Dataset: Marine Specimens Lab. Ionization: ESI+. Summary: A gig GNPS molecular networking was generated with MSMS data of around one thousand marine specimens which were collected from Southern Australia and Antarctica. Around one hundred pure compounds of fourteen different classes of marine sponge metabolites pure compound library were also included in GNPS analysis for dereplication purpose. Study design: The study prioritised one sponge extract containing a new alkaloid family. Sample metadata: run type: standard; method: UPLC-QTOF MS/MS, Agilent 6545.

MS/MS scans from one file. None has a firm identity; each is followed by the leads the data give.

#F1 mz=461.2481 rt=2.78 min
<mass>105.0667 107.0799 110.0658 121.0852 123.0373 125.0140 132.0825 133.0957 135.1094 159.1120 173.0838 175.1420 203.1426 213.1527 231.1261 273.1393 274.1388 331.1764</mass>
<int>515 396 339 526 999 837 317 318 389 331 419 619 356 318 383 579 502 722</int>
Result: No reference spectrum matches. No confident formula. By mass alone: 133.0957 C5H13N2O2+, 121.0852 C5H13O3+, 107.0799 C3H11N2O2+.

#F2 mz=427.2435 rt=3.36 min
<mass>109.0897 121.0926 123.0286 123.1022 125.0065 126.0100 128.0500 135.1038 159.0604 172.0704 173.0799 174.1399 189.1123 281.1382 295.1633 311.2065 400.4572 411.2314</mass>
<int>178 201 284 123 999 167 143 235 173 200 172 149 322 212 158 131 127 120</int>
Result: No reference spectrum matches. No confident formula. By mass alone: 128.0500 C9H6N+.

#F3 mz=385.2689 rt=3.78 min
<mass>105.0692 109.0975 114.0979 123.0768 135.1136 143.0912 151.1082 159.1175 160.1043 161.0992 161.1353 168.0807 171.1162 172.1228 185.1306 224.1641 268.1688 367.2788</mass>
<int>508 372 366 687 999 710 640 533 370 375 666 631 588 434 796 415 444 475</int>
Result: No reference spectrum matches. No confident formula. By mass alone: 159.1175 C12H15+, 143.0912 C5H11N4O+.

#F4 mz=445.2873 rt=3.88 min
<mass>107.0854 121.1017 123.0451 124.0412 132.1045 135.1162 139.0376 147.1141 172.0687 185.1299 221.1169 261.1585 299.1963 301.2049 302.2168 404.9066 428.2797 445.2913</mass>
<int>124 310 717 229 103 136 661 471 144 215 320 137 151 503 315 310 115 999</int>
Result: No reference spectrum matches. No confident formula. By mass alone: 121.1017 C9H13+, 107.0854 C8H11+.

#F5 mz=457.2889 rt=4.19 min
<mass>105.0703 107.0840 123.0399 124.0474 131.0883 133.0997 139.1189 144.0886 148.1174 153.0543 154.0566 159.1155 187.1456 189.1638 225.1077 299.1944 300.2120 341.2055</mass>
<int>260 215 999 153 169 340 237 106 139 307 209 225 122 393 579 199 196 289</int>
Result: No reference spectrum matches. No confident formula. By mass alone: 105.0703 C8H9+.
